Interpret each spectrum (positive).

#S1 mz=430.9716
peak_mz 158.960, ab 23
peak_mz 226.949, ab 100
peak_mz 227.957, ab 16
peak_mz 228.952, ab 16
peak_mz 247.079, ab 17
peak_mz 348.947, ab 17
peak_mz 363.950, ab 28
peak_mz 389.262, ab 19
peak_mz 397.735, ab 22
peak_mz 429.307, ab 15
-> Likely inorganic or metal-containing ion. Retention time: 617 s.

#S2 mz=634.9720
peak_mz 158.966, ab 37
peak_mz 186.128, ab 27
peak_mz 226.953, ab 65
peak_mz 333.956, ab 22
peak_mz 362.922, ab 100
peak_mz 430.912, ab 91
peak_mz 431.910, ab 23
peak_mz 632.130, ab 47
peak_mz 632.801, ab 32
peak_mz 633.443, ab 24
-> Likely inorganic or metal-containing ion. Retention time: 626 s.

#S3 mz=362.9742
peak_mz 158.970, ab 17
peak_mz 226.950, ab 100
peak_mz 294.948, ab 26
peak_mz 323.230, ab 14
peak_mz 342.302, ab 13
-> Likely inorganic or metal-containing ion. Retention time: 616 s.

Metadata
Organism listed for the study: Homo sapiens
Mass spectrometer: maXis
Data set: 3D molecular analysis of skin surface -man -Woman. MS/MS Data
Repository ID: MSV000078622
